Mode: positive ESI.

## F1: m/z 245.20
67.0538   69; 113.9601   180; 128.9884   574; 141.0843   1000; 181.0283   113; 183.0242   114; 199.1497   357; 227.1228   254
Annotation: Likely inorganic or metal-containing ion. This scan alone may not settle the call. Retention 396 s.

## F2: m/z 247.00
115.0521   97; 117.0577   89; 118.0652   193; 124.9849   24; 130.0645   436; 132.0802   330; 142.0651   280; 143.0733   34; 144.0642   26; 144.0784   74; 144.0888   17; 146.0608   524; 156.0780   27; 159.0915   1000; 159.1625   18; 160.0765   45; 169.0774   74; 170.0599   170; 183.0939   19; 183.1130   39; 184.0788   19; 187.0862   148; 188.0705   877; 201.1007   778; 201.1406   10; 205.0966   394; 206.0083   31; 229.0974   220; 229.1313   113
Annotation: Unknown. Retention 396 s.

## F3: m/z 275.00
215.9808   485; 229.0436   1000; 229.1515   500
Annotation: Likely inorganic or metal-containing ion. This scan alone may not settle the call. Retention 396 s.

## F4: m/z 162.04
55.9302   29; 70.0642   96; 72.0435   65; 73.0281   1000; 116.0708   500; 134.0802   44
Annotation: Small ions: 73.0281 C3H5O2+. Retention 396 s.

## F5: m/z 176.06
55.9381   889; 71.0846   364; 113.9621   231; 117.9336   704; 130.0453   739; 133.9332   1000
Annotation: Likely inorganic or metal-containing ion. This scan alone may not settle the call. Retention 397 s.

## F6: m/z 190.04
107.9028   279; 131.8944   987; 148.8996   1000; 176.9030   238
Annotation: Likely inorganic or metal-containing ion. Retention 397 s.

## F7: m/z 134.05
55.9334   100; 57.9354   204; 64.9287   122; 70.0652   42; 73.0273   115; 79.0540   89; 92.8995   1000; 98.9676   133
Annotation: Likely inorganic or metal-containing ion. Retention 397 s.

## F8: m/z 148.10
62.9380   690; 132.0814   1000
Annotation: Likely inorganic or metal-containing ion. This scan alone may not settle the call. Retention 397 s.

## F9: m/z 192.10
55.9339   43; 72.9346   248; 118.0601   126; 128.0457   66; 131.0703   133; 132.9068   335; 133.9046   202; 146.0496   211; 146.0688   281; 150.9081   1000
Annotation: Likely inorganic or metal-containing ion. Retention 397 s.

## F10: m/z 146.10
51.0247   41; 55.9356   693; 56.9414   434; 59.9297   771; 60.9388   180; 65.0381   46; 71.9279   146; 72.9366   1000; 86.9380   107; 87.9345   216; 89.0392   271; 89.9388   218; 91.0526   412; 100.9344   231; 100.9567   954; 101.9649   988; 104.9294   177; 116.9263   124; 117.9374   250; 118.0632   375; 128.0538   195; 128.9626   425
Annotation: Likely inorganic or metal-containing ion. Retention 397 s.

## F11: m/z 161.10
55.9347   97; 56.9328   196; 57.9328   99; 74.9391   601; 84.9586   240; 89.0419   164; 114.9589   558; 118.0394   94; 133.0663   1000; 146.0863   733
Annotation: Likely inorganic or metal-containing ion. This scan alone may not settle the call. Retention 398 s.

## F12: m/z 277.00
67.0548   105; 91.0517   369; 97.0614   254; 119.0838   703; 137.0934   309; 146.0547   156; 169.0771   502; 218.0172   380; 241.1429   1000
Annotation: Likely inorganic or metal-containing ion. This scan alone may not settle the call. Retention 398 s.

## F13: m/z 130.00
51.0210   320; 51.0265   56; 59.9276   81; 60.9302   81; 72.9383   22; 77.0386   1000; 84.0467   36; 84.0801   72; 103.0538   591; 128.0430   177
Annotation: Likely inorganic or metal-containing ion. This scan alone may not settle the call. Retention 398 s.

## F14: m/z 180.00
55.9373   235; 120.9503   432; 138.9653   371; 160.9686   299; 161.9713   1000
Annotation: Likely inorganic or metal-containing ion. This scan alone may not settle the call. Retention 398 s.

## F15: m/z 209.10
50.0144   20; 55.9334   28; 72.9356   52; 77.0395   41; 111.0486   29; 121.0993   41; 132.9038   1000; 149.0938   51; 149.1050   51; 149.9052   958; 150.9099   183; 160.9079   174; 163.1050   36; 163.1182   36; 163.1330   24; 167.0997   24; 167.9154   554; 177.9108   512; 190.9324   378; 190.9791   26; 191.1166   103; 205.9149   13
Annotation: Likely inorganic or metal-containing ion. Retention 398 s.

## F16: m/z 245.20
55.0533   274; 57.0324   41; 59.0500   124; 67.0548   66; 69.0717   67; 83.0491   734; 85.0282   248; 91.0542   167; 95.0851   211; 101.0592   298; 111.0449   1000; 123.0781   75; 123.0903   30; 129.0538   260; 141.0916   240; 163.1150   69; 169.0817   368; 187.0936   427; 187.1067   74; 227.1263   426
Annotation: Likely inorganic or metal-containing ion. This scan alone may not settle the call. Retention 399 s.

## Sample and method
Organism: Mus musculus
Mass spectrometer: ABI Sciex 5600 TripleTOF
Preparation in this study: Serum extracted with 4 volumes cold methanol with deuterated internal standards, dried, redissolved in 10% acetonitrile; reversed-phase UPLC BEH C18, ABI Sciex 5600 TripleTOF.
Sample metadata: material: serum; treatment: none (chow diet); genotype: Ahr heterozygous (Ahr+/-); chromatography: Reversed phase; ACQUITY UPLC BEH C18 (100 x 2.1mm,1.7um)
Project: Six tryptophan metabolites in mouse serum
